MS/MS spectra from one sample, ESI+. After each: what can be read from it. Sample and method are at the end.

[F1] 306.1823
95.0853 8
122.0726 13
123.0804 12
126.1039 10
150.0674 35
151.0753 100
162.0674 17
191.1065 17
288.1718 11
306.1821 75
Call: Precursor loses H2O to 288.1718. Candidate ion formulas, none certain: C16H24N3O3+, score 0.50. The first would be C16H23N3O3 as [M+H]+. Assuming C16H24N3O3+: peaks explained: 288.1718 C16H22N3O2+, 191.1065 C12H15O2+, 151.0753 C9H11O2+, 123.0804 C8H11O+, 95.0853 C7H11+. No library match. Retention 6.3 min.

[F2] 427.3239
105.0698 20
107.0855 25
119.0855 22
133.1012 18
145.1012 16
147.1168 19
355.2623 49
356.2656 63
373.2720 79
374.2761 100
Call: The ion is C24H44NO5+. What was isolated is the M+1 isotope of that ion. Retention 6.0 min.

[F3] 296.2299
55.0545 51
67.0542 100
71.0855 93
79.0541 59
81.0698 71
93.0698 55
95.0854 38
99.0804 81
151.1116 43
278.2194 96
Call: Tentatively the lipid FA 18:3;O (C18H30O3, [M+H]+). What was isolated is the M+1 isotope of that ion. Retention 6.4 min.

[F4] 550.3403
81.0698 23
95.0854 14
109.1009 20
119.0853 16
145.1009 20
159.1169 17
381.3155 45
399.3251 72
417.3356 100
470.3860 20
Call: The ion is C27H52NO8S+. Retention 6.0 min.

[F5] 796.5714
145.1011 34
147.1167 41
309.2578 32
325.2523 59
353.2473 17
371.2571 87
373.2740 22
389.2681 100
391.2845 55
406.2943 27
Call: Best ion formula, uncertain: C48H78NO8+. Retention 6.5 min.
Peak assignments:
406.2943 = C24H40NO4+
391.2845 = C24H39O4+
389.2681 = C24H37O4+
373.2740 = C24H37O3+
371.2571 = C24H35O3+
353.2473 = C24H33O2+
325.2523 = C23H33O+
309.2578 = C23H33+
147.1167 = C11H15+
145.1011 = C11H13+

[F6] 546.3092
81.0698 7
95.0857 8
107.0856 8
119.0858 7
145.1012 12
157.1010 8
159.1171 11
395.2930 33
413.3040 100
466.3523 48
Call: The ion is C27H48NO8S+. Retention 6.3 min.

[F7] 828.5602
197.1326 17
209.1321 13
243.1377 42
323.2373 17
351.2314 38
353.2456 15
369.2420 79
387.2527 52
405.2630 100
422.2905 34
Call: Formula: undetermined. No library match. Retention 5.7 min.

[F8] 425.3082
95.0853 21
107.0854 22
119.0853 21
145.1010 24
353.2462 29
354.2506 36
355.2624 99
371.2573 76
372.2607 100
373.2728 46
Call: The ion is C24H42NO5+. What was isolated is the M+1 isotope of that ion. Retention 6.1 min.

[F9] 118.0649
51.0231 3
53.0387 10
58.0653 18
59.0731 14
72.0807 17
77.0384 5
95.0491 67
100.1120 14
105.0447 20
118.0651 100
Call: The ion is C8H8N+. Retention 6.3 min.

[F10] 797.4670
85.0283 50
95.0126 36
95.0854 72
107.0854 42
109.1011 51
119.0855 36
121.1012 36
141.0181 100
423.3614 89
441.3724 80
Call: [M+H]+ of C42H68O14; a weak lead is Soyasaponin III, CC1(C)CC(O)C2(C)CCC3(C)C(=CCC4C5(C)CCC(OC6OC(C(=O)O)C(O)C(O)C6OC6OC(CO)C(O)C(O)C6O)C(C)(CO)C5CCC43C)C2C1 or something close to it. Retention 6.2 min.
Peak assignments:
441.3724 = C30H49O2+
423.3614 = C30H47O+
141.0181 = C6H5O4+
121.1012 = C9H13+
119.0855 = C9H11+
109.1011 = C8H13+
107.0854 = C8H11+
95.0854 = C7H11+
95.0126 = C5H3O2+
85.0283 = C4H5O2+
Candidates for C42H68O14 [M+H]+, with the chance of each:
Soyasaponin III, CC1(C)CC(O)C2(C)CCC3(C)C(=CCC4C5(C)CCC(OC6OC(C(=O)O)C(O)C(O)C6OC6OC(CO)C(O)C(O)C6O)C(C)(CO)C5CCC43C)C2C1 0.29
not listed 0.71

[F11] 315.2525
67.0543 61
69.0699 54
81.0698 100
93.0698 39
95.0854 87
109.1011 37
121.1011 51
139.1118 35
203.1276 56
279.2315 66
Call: Tentatively the lipid FA 18:1;O2 (C18H34O4, [M+H]+). Retention 6.5 min.
Peak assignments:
279.2315 = C18H31O2+ (2 H2O lost)
203.1276 = C10H19O4+
139.1118 = C9H15O+
121.1011 = C9H13+
109.1011 = C8H13+
95.0854 = C7H11+
93.0698 = C7H9+
81.0698 = C6H9+
69.0699 = C5H9+
67.0543 = C5H7+

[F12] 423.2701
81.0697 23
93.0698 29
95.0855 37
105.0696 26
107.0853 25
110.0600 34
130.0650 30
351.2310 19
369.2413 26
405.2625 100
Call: Best ion formula, uncertain: C19H39N2O8+. This ion alone may not settle the call. Retention 5.8 min.
Peak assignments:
130.0650 = C9H8N+
110.0600 = C6H8NO+
107.0853 = C8H11+
105.0696 = C8H9+
95.0855 = C7H11+
93.0698 = C7H9+
81.0697 = C6H9+

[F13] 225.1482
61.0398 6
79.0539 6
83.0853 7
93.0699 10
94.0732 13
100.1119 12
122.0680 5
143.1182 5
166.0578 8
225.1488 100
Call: Ion C13H21O3+, likely [M+H]+ of C13H20O3; structure open. Retention 6.0 min.

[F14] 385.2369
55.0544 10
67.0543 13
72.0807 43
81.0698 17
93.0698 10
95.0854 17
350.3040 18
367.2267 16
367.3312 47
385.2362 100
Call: The ion is C24H33O4+. This scan alone may not settle the call. Retention 5.9 min.
Peak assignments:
385.2362 = C24H33O4+ (precursor)
367.2267 = C24H31O3+ (H2O lost)
95.0854 = C7H11+
93.0698 = C7H9+
81.0698 = C6H9+
67.0543 = C5H7+
55.0544 = C4H7+
Candidates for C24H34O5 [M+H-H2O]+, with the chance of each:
Dehydrocholic acid, CC(CCC(=O)O)C1CCC2C3C(=O)CC4CC(=O)CCC4(C)C3CC(=O)C12C 0.30
not listed 0.70

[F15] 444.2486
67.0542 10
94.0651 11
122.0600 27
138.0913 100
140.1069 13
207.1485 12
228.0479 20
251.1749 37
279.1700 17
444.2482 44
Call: Candidate ion formulas, none certain: C24H34N3O5+, score 0.62. The first would be C24H33N3O5 as [M+H]+. Assuming C24H34N3O5+: fragment formulas: 279.1700 C15H23N2O3+, 251.1749 C14H23N2O2+, 207.1485 C12H19N2O+, 140.1069 C8H14NO+, 138.0913 C8H12NO+, 122.0600 C7H8NO+, 94.0651 C6H8N+, 67.0542 C5H7+. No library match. Retention 5.9 min.

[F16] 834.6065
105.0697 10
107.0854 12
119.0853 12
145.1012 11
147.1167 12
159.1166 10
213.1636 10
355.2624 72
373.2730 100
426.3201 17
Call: Tentatively cholic acid, CC(CCC(=O)O)C1CCC2C3C(O)CC4CC(O)CCC4(C)C3CC(O)C12C (C24H40O5, [2M+NH4]+). This ion alone may not settle the call. Retention 6.1 min.
Peak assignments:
426.3201 = C24H44NO5+
373.2730 = C24H37O3+
355.2624 = C24H35O2+
213.1636 = C16H21+
159.1166 = C12H15+
147.1167 = C11H15+
145.1012 = C11H13+
119.0853 = C9H11+
107.0854 = C8H11+
105.0697 = C8H9+

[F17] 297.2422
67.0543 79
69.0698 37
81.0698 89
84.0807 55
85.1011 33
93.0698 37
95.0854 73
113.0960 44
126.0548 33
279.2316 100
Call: Precursor loses H2O to 279.2316. Fragments with one fitting formula: 113.0960 C7H13O+, 95.0854 C7H11+, 93.0698 C7H9+, 85.1011 C6H13+, 84.0807 C5H10N+, 81.0698 C6H9+, 69.0698 C5H9+, 67.0543 C5H7+. Formula: undetermined. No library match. Retention 5.8 min.

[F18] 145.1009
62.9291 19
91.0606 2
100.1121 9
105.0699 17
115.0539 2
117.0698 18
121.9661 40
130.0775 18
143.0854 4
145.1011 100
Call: The ion is C11H13+. May be an in-source fragment. Retention 6.1 min.

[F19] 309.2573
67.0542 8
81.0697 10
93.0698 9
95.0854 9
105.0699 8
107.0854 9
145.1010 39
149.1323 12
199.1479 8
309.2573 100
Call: Best ion formula, uncertain: C23H33+. May be an in-source fragment. Retention 6.5 min.
Peak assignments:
309.2573 = C23H33+ (precursor)
199.1479 = C15H19+
149.1323 = C11H17+
145.1010 = C11H13+
107.0854 = C8H11+
105.0699 = C8H9+
95.0854 = C7H11+
93.0698 = C7H9+
81.0697 = C6H9+
67.0542 = C5H7+

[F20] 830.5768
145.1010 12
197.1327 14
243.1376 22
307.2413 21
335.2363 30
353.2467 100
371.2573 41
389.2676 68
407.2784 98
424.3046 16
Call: Tentatively 3-alpha-7-beta-12-keto, CC(CCC(=O)O)C1CCC2C3C(O)CC4CC(O)CCC4(C)C3CC(=O)C12C (C24H38O5, [2M+NH4]+). This ion alone may not settle the call. Retention 5.8 min.
Peak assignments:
424.3046 = C24H42NO5+
407.2784 = C24H39O5+
389.2676 = C24H37O4+
371.2573 = C24H35O3+
353.2467 = C24H33O2+
335.2363 = C24H31O+
307.2413 = C23H31+
243.1376 = C16H19O2+
197.1327 = C15H17+
145.1010 = C11H13+

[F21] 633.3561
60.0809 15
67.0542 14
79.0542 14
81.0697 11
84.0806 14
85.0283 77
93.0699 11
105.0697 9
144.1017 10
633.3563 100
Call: Fragments with one fitting formula: 144.1017 C7H14NO2+, 105.0697 C8H9+, 93.0699 C7H9+, 85.0283 C4H5O2+, 84.0806 C5H10N+, 81.0697 C6H9+, 79.0542 C6H7+, 67.0542 C5H7+, 60.0809 C3H10N+. Candidate ion formulas, none certain: C34H53N2O7S+, score 0.28. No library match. Retention 6.4 min.

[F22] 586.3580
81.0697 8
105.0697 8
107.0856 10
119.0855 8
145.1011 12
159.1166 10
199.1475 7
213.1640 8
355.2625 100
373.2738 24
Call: The ion is C30H52NO10+. Some main peaks are unassigned, so the spectrum may be mixed. Retention 5.9 min.

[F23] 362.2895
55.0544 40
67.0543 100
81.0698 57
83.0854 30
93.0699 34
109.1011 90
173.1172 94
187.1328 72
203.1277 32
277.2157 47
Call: Ion C19H40NO5+, likely [M+NH4]+ of C19H36O5; structure open. Retention 6.3 min.
Peak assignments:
277.2157 = C18H29O2+ (CH11NO3 lost)
203.1277 = C10H19O4+
187.1328 = C10H19O3+
173.1172 = C9H17O3+
109.1011 = C8H13+
93.0699 = C7H9+
83.0854 = C6H11+
81.0698 = C6H9+
67.0543 = C5H7+
55.0544 = C4H7+

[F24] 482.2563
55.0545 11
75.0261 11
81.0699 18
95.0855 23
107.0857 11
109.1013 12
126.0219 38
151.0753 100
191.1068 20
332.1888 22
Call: Ion C25H40NO6S+, likely [M+H]+ of C25H39NO6S; structure open. Retention 6.5 min.
Peak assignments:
332.1888 = C16H30NO4S+
191.1068 = C12H15O2+
151.0753 = C9H11O2+
126.0219 = C2H8NO3S+
109.1013 = C8H13+
107.0857 = C8H11+
95.0855 = C7H11+
81.0699 = C6H9+
75.0261 = C3H7S+
55.0545 = C4H7+
Candidates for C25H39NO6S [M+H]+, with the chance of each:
CC(=CCCC1(C)CCc2cc(O)c(C)c(C)c2O1)CCCC(C)C(=O)NCCS(=O)(=O)O (in silico) 0.15
not listed 0.85

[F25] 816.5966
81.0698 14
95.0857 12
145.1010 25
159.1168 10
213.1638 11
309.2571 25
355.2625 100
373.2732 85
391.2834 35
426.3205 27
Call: Best ion formula, uncertain: C48H82NO9+. This ion alone may not settle the call. Retention 6.5 min.
Peak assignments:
426.3205 = C24H44NO5+
391.2834 = C24H39O4+
373.2732 = C24H37O3+
355.2625 = C24H35O2+
309.2571 = C23H33+
213.1638 = C16H21+
159.1168 = C12H15+
145.1010 = C11H13+
95.0857 = C7H11+
81.0698 = C6H9+

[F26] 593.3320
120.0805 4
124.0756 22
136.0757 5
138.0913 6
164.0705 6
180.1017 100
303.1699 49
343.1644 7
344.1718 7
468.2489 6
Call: Likely Urobilinogen, CCC1=C(C)C(Cc2[nH]c(Cc3[nH]c(CC4NC(=O)C(C)=C4CC)c(C)c3CCC(=O)O)c(CCC(=O)O)c2C)NC1=O (C33H44N4O6, [M+H]+). Likely class: Tetrapyrroles and derivatives. Retention 6.1 min.
Peak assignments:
468.2489 = C26H34N3O5+
343.1644 = C19H23N2O4+
303.1699 = C17H23N2O3+
180.1017 = C10H14NO2+
164.0705 = C9H10NO2+
138.0913 = C8H12NO+
136.0757 = C8H10NO+
124.0756 = C7H10NO+
120.0805 = C8H10N+
Candidates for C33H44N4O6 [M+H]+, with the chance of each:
Urobilinogen, CCC1=C(C)C(Cc2[nH]c(Cc3[nH]c(CC4NC(=O)C(C)=C4CC)c(C)c3CCC(=O)O)c(CCC(=O)O)c2C)NC1=O 0.71
CCC1=C(C)C(Cc2[nH]c(Cc3[nH]c(CC4NC(=O)C(CC)=C4C)c(C)c3CCC(=O)O)c(CCC(=O)O)c2C)NC1=O 0.06
not listed 0.23

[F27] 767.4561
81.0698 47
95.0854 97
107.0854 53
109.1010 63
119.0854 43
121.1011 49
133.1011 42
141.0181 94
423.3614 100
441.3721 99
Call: [M+H]+ of C41H66O13; probably Soyasaponin IV, CC1(C)CC(O)C2(C)CCC3(C)C(=CCC4C5(C)CCC(OC6OC(C(=O)O)C(O)C(O)C6OC6OCC(O)C(O)C6O)C(C)(CO)C5CCC43C)C2C1 or a near isomer. Retention 6.2 min.
Peak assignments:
441.3721 = C30H49O2+
423.3614 = C30H47O+
141.0181 = C6H5O4+
133.1011 = C10H13+
121.1011 = C9H13+
119.0854 = C9H11+
109.1010 = C8H13+
107.0854 = C8H11+
95.0854 = C7H11+
81.0698 = C6H9+
Candidates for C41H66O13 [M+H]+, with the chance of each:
Soyasaponin IV, CC1(C)CC(O)C2(C)CCC3(C)C(=CCC4C5(C)CCC(OC6OC(C(=O)O)C(O)C(O)C6OC6OCC(O)C(O)C6O)C(C)(CO)C5CCC43C)C2C1 0.18
not listed 0.82

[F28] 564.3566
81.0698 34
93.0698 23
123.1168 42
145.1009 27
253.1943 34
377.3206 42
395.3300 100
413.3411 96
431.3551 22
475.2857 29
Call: Ion C28H54NO8S+, likely [M+NH4]+ of C28H50O8S; structure open. Likely class: Steroids and steroid derivatives. Retention 6.4 min.
Peak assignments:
475.2857 = C28H43O4S+ (H11NO4 lost)
431.3551 = C25H51O3S+
253.1943 = C19H25+
145.1009 = C11H13+
123.1168 = C9H15+
93.0698 = C7H9+
81.0698 = C6H9+
Candidates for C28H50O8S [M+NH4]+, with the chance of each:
CC(CCC(C)(O)C(C)(C)OS(=O)(=O)O)C1CCC2C3C(O)CC4CC(O)CCC4(C)C3CC(O)C12C (in silico) 0.13
not listed 0.87

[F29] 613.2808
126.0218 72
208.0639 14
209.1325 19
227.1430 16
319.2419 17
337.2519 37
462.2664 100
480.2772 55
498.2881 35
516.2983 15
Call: [M+NH4]+ of C26H45NO10S2; a weak lead is 3-Sulfocholyltaurine, CC(CCC(=O)NCCS(=O)(=O)O)C1CCC2C3C(O)CC4CC(OS(=O)(=O)O)CCC4(C)C3CC(O)C12C or something close to it. Likely class: Steroids and steroid derivatives. Retention 5.8 min.
Peak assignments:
516.2983 = C26H46NO7S+ (H3NO3S lost)
227.1430 = C16H19O+
208.0639 = C7H14NO4S+
126.0218 = C2H8NO3S+
Candidates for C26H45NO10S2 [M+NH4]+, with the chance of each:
3-Sulfocholyltaurine, CC(CCC(=O)NCCS(=O)(=O)O)C1CCC2C3C(O)CC4CC(OS(=O)(=O)O)CCC4(C)C3CC(O)C12C 0.26
CC(CCC(=O)NCCS(=O)(=O)O)C1CCC2C3C(OS(=O)(=O)O)CC4CC(O)CCC4(C)C3CC(O)C12C 0.16
not listed 0.58

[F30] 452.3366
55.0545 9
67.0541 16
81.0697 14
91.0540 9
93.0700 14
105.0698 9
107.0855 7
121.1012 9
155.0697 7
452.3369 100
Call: Best ion formula, uncertain: C26H46NO5+. Retention 6.0 min.
Peak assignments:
452.3369 = C26H46NO5+ (precursor)
155.0697 = C8H11O3+
121.1012 = C9H13+
107.0855 = C8H11+
105.0698 = C8H9+
93.0700 = C7H9+
91.0540 = C7H7+
81.0697 = C6H9+
67.0541 = C5H7+
55.0545 = C4H7+

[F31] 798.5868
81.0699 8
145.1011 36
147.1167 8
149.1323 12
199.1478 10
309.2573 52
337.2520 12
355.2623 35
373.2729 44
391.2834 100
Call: [2M+NH4]+ of C24H38O4; probably 12-Ketolithocholic acid, CC(CCC(=O)O)C1CCC2C3CCC4CC(O)CCC4(C)C3CC(=O)C12C or a near isomer. Likely class: Steroids and steroid derivatives. This ion alone may not settle the call. Retention 6.5 min.
Peak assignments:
391.2834 = C24H39O4+
373.2729 = C24H37O3+
355.2623 = C24H35O2+
337.2520 = C24H33O+
309.2573 = C23H33+
199.1478 = C15H19+
149.1323 = C11H17+
147.1167 = C11H15+
145.1011 = C11H13+
81.0699 = C6H9+

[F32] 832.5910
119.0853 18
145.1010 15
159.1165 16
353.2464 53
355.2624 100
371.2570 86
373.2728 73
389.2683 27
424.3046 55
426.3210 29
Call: Best ion formula, uncertain: C48H82NO10+. Likely class: Steroids and steroid derivatives. Retention 6.1 min.
Peak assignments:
426.3210 = C24H44NO5+
424.3046 = C24H42NO5+
389.2683 = C24H37O4+
373.2728 = C24H37O3+
371.2570 = C24H35O3+
355.2624 = C24H35O2+
353.2464 = C24H33O2+
159.1165 = C12H15+
145.1010 = C11H13+
119.0853 = C9H11+

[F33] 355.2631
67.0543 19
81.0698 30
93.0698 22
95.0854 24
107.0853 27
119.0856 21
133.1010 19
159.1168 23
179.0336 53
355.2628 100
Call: The ion is C24H35O2+. Likely class: Steroids and steroid derivatives. Retention 5.7 min.
Peak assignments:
355.2628 = C24H35O2+ (precursor)
159.1168 = C12H15+
133.1010 = C10H13+
119.0856 = C9H11+
107.0853 = C8H11+
95.0854 = C7H11+
93.0698 = C7H9+
81.0698 = C6H9+
67.0543 = C5H7+

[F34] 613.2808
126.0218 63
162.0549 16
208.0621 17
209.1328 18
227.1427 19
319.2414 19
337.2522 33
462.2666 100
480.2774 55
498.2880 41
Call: The ion is C26H49N2O10S2+. Likely class: Steroids and steroid derivatives. Retention 6.1 min.
Peak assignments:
227.1427 = C16H19O+
209.1328 = C16H17+
208.0621 = C13H8N2O+•
162.0549 = C9H8NO2+
126.0218 = C2H8NO3S+

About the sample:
Source: Mus musculus
MS platform: Q Exactive
Genotype: wild type
Material: feces
Extract: 70% methanol
Data set: BAAT knockout mouse metabolome
Keywords: Mouse, bile acid, BAAT
